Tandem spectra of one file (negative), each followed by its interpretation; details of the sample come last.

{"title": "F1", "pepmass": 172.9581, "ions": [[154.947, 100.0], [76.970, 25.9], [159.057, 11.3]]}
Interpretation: Ion formula C2H5O5S2-; adduct and structure open. A better scan would help confirm this. Estimated probability 0.92. The spectrum may be mixed. It comes off at 4.2 min. Energy setting: 77.
Peak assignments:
76.970 CHO2S-
154.947 C2H3O4S2-

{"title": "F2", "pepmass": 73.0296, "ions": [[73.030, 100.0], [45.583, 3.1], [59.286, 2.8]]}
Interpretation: Tentative composition C3H5O2-. A better scan would help confirm this. It comes off at 4.2 min. Energy setting: 77.

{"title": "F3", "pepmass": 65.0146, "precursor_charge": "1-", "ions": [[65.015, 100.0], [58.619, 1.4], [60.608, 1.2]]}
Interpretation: Tentative composition C3HN2-. A better scan would help confirm this. It comes off at 4.2 min. Energy setting: 77.

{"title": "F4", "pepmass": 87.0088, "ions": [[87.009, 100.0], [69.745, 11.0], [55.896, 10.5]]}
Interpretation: Ion formula C3H3O3-; adduct and structure open. A better scan would help confirm this. It comes off at 4.2 min. Energy setting: 77.

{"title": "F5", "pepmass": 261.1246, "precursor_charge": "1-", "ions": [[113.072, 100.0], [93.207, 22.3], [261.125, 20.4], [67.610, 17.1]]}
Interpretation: Ion formula C14H17N2O3-; adduct and structure open. A better scan would help confirm this. Estimated probability 0.91. It comes off at 4.2 min. Energy setting: 77.
Peak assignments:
113.072 C5H9N2O-
261.125 C14H17N2O3- precursor

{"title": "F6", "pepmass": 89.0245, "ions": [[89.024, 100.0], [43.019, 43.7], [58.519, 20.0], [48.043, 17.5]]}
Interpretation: Ion formula C3H5O3-; adduct and structure open. A better scan would help confirm this. Estimated probability 0.98. It comes off at 4.2 min. Energy setting: 77.
Peak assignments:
43.019 C2H3O-
89.024 C3H5O3- precursor

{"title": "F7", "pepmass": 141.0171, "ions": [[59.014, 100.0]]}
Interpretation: Tentative composition C4H6NaO4-. Another ion of the same compound would help confirm this. Estimated probability 0.86. It comes off at 4.2 min. Energy setting: 77.
Peak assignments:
59.014 C2H3O2-

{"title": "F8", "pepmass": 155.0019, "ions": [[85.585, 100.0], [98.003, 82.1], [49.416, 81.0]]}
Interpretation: Tentative composition C3H7O5S-. A better scan would help confirm this. Some main peaks are unassigned, so the spectrum may be mixed. It comes off at 4.3 min. Energy setting: 77.

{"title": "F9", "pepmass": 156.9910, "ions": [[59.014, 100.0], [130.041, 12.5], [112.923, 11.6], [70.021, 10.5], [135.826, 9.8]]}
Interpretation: Precursor loses H3PO4 to 59.014. No formula scored well. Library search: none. The spectrum may be mixed. It comes off at 4.3 min. Energy setting: 77.

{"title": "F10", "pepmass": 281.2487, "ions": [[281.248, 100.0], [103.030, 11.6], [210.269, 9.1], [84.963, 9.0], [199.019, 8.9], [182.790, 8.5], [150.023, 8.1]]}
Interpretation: Tentative composition C18H33O2-. It comes off at 4.3 min. Energy setting: 77.

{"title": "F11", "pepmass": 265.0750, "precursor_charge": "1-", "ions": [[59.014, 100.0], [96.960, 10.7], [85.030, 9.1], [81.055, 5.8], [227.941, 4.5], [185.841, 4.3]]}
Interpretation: Ion C10H17O6S-, likely [M-H]- of C10H18O6S; structure open. A better scan would help confirm this. Estimated probability 0.74. It comes off at 4.3 min. Energy setting: 77.
Peak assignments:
59.014 C2H3O2-
85.030 C4H5O2-
96.960 HO4S-

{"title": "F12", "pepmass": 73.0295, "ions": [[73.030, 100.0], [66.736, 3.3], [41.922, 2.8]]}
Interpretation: Ion formula C3H5O2-; adduct and structure open. A better scan would help confirm this. It comes off at 4.3 min. Energy setting: 77.

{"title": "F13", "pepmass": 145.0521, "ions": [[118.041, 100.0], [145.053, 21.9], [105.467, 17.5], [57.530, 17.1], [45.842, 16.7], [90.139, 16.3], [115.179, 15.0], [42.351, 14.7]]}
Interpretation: Ion formula C7H5N4-; adduct and structure open. A better scan would help confirm this. Estimated probability 0.97. It comes off at 4.3 min. Energy setting: 77.
Peak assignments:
118.041 C6H4N3-
145.053 C7H5N4- precursor

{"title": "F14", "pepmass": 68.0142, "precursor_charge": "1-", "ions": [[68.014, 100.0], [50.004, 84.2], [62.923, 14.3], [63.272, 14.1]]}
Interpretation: Ion C3H2NO-, likely [M-H]- of C3H3NO; structure open. Estimated probability 0.92. It comes off at 4.3 min. Energy setting: 77.
Peak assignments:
50.004 C3N-
68.014 C3H2NO- precursor

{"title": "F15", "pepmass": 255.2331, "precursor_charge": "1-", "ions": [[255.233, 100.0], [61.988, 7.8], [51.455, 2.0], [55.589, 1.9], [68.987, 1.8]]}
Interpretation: Ion formula C16H31O2-; adduct and structure open. A better scan would help confirm this. It comes off at 4.3 min. Energy setting: 77.

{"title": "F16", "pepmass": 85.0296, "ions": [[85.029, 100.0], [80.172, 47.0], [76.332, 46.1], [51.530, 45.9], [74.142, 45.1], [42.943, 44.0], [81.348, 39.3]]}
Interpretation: Ion formula C4H5O2-; adduct and structure open. A better scan would help confirm this. Some main peaks are unassigned, so the spectrum may be mixed. It comes off at 4.3 min. Energy setting: 77.

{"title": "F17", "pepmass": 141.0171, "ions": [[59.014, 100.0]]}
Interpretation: Tentative composition C4H6NaO4-. Another ion of the same compound would help confirm this. Estimated probability 0.88. It comes off at 4.3 min. Energy setting: 77.
Peak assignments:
59.014 C2H3O2-

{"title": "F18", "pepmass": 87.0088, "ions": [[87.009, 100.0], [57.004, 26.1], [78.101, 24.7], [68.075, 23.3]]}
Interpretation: Ion formula C3H3O3-; adduct and structure open. It comes off at 4.3 min. Energy setting: 77.

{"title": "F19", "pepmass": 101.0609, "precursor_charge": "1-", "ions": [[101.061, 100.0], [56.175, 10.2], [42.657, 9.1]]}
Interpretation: Tentative composition C5H9O2-. A better scan would help confirm this. It comes off at 4.3 min. Energy setting: 77.

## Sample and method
Species: Escherichia coli
MS platform: Thermo Orbitrap Exploris 240
Preparation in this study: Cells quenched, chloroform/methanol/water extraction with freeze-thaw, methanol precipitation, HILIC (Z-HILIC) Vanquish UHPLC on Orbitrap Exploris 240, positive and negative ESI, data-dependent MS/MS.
Time: 0 h
Strain: clinical isolate
Dose: 4x MIC
Material: bacterial cell pellet
Project: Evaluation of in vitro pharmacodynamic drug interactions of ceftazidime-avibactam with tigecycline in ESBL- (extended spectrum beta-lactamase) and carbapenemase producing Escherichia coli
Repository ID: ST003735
